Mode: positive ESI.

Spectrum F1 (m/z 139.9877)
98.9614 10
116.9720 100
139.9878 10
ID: Likely inorganic or metal-containing ion. Confidence 0.80. RT 8.1 min.

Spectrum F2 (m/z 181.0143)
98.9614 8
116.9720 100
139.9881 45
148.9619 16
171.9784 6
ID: Likely inorganic or metal-containing ion. Confidence 0.80. RT 8.0 min.

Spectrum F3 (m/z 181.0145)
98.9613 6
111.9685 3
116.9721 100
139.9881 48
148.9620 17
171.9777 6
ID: Likely inorganic or metal-containing ion. Confidence 0.80. RT 9.7 min.

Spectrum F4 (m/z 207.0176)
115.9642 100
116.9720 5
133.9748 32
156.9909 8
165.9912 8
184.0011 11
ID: Likely inorganic or metal-containing ion. A better scan would help confirm this. Confidence 0.78. RT 8.7 min.

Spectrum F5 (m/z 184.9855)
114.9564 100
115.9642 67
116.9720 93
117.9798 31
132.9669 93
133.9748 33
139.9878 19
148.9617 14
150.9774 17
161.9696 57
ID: Likely inorganic or metal-containing ion. Confidence 0.80. RT 8.9 min.

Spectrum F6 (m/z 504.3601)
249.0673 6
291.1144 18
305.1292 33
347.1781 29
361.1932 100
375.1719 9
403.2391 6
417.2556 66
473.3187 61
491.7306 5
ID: Neutral losses: CH5N to 473.3187. Ranked ion formulas (unconfirmed): C30H51NO3P+ 0.21. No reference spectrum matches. RT 7.3 min.

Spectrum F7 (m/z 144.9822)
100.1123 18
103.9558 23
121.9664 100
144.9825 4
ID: Probably not a sample metabolite as such: iron adduct ion, FeC3H7NO2+. A better scan would help confirm this. Confidence 0.93. RT 9.7 min.

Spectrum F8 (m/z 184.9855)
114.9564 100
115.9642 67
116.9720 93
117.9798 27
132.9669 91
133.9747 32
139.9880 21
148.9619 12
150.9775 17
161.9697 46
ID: Likely inorganic or metal-containing ion. Confidence 0.80. RT 7.7 min.

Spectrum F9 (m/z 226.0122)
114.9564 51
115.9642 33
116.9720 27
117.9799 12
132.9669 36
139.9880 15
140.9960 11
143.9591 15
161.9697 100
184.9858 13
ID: Likely inorganic or metal-containing ion. Confidence 0.80. RT 7.8 min.

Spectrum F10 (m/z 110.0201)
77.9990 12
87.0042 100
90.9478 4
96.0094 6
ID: Probably not a sample metabolite as such: magnesium adduct ion, MgC2H4N3O+. A better scan would help confirm this. Confidence 0.90. RT 9.7 min.

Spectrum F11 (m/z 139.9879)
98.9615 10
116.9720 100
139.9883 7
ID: Likely inorganic or metal-containing ion. Confidence 0.80. RT 8.8 min.

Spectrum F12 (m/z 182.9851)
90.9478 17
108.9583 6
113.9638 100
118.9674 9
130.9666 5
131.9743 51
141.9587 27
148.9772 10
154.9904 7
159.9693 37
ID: Likely inorganic or metal-containing ion. Confidence 0.80. RT 7.4 min.

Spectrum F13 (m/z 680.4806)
327.0781 14 C18H16O4P+
383.1414 38 C22H24O4P+
439.2038 61 C26H32O4P+
495.2665 87 C30H40O4P+
551.3290 69 C34H48O4P+
607.3921 100 C38H56O4P+ (C4H11N lost)
663.4545 54 C42H64O4P+ (NH3 lost)
ID: Likely Tris(2,4-di-tert-butylphenyl)phosphate, CC(C)(C)c1ccc(OP(=O)(Oc2ccc(C(C)(C)C)cc2C(C)(C)C)Oc2ccc(C(C)(C)C)cc2C(C)(C)C)c(C(C)(C)C)c1 (C42H63O4P, [M+NH4]+). Confidence 0.84. RT 8.6 min.
Possible structures for C42H63O4P [M+NH4]+ (probability): 84% Tris(2,4-di-tert-butylphenyl)phosphate, CC(C)(C)c1ccc(OP(=O)(Oc2ccc(C(C)(C)C)cc2C(C)(C)C)Oc2ccc(C(C)(C)C)cc2C(C)(C)C)c(C(C)(C)C)c1 | 16% other

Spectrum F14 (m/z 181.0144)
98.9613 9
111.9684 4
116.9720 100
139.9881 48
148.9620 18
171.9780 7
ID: Likely inorganic or metal-containing ion. Confidence 0.80. RT 7.7 min.

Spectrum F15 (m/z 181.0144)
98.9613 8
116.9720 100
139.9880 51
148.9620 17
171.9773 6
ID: Likely inorganic or metal-containing ion. Confidence 0.80. RT 8.5 min.

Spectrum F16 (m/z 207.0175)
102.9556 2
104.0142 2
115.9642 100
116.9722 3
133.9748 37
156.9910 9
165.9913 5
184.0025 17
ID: Likely inorganic or metal-containing ion. A better scan would help confirm this. Confidence 0.78. RT 9.3 min.

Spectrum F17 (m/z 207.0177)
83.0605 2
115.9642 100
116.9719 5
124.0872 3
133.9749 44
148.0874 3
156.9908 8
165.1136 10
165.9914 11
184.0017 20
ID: Likely inorganic or metal-containing ion. A better scan would help confirm this. Confidence 0.78. RT 9.8 min.

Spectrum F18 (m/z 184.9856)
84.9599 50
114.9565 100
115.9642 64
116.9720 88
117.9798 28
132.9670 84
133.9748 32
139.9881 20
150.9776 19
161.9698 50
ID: Likely inorganic or metal-containing ion. Confidence 0.80. RT 9.8 min.

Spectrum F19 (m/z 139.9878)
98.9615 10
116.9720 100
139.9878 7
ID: Likely inorganic or metal-containing ion. Confidence 0.80. RT 8.6 min.

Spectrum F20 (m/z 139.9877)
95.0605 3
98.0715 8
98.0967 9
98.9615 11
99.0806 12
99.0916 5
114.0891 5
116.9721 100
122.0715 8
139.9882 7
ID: Probably not a sample metabolite as such: nickel adduct ion, NiC4H6N2+. Confidence 0.60. RT 9.7 min.

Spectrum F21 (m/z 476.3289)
235.0521 21 C12H12O3P+
291.1144 43 C16H20O3P+
347.1776 100 C20H28O3P+
403.2403 43 C24H36O3P+ (C4H11N lost)
459.3034 17 C28H44O3P+ (NH3 lost)
ID: Tentatively bis(2,4-ditert-butylphenyl) hydrogen phosphite, CC(C)(C)c1ccc(OP(O)Oc2ccc(C(C)(C)C)cc2C(C)(C)C)c(C(C)(C)C)c1 (C28H43O3P, [M+NH4]+). Class: Benzene and substituted derivatives. Confidence 0.57. RT 7.4 min.
Possible structures for C28H43O3P [M+NH4]+ (probability): 57% bis(2,4-ditert-butylphenyl) hydrogen phosphite, CC(C)(C)c1ccc(OP(O)Oc2ccc(C(C)(C)C)cc2C(C)(C)C)c(C(C)(C)C)c1 | 43% other

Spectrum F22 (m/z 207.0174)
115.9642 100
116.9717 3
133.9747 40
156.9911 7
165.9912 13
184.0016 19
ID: Likely inorganic or metal-containing ion. A better scan would help confirm this. Confidence 0.78. RT 8.1 min.

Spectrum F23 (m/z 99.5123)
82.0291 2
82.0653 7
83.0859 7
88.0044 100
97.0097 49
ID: No formula scored well. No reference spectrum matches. RT 9.8 min.

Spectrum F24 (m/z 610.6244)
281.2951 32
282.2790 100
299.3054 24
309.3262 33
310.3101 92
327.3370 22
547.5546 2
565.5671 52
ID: Neutral losses: C2H7N to 565.5671. Ranked ion formulas (unconfirmed): C38H80N3O2+ 0.82. If right, neutral C38H79N3O2, [M+H]+. Assuming C38H80N3O2+: fragments: 565.5671 C36H73N2O2+, 327.3370 C20H43N2O+, 310.3101 C20H40NO+, 309.3262 C20H41N2+, 299.3054 C18H39N2O+, 282.2790 C18H36NO+, 281.2951 C18H37N2+. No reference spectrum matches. RT 8.1 min.

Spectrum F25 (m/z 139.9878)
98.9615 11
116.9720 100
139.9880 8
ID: Likely inorganic or metal-containing ion. Confidence 0.80. RT 8.4 min.

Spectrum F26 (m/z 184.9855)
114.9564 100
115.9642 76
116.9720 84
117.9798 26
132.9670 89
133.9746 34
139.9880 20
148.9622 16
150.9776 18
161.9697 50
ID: Likely inorganic or metal-containing ion. Confidence 0.80. RT 8.2 min.

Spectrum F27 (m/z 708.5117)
208.8629 4
271.7709 4
327.0779 18 C19H16ClO3+
383.1414 53
391.9128 4
439.2047 74 C27H32ClO3+
495.2669 100 C31H40ClO3+
551.3278 86 C35H48ClO3+
607.3914 98 C39H56ClO3+
663.4526 97 C43H64ClO3+ (C2H7N lost)
ID: Ion formula probably C45H71ClNO3+. A better scan would help confirm this. Confidence 0.75. RT 8.7 min.

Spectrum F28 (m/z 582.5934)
281.2951 32 C18H37N2+
282.2791 100 C18H36NO+
299.3055 20 C18H39N2O+
537.5358 16 C34H69N2O2+ (C2H7N lost)
ID: Tentatively N-[2-(hexadecanoylamino)ethyl]octadecanamide, CCCCCCCCCCCCCCCCCC(=O)NCCNC(=O)CCCCCCCCCCCCCCC or a related isomer (C36H72N2O2, [M+NH4]+). Confidence 0.65. RT 9.4 min.
Possible structures for C36H72N2O2 [M+NH4]+ (probability): 65% N-[2-(hexadecanoylamino)ethyl]octadecanamide, CCCCCCCCCCCCCCCCCC(=O)NCCNC(=O)CCCCCCCCCCCCCCC | 35% other

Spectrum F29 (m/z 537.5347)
281.2950 27 C18H37N2+
282.2791 100 C18H36NO+
299.3055 18 C18H39N2O+
537.5359 6 C34H69N2O2+ (precursor)
ID: Likely N-[2-(hexadecanoylamino)ethyl]hexadecanamide, CCCCCCCCCCCCCCCC(=O)NCCNC(=O)CCCCCCCCCCCCCCC or a close isomer (C34H68N2O2, [M+H]+). Confidence 0.73. RT 9.3 min.
Possible structures for C34H68N2O2 [M+H]+ (probability): 73% N-[2-(hexadecanoylamino)ethyl]hexadecanamide, CCCCCCCCCCCCCCCC(=O)NCCNC(=O)CCCCCCCCCCCCCCC | 4% 2-hexyl-N-[2-(2-hexyldecanoylamino)ethyl]decanamide, CCCCCCCCC(CCCCCC)C(=O)NCCNC(=O)C(CCCCCC)CCCCCCCC | 23% other

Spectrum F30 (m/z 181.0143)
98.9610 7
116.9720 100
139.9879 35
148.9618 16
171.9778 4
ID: Likely inorganic or metal-containing ion. Confidence 0.80. RT 9.3 min.

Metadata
Source: Homo sapiens
Acquired on: Q Exactive
Material: tooth powder
Clinical group: no disease reported
Method: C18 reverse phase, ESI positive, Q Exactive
Extract: methanol-water (1:1)
Project: phase2 1000 teeth
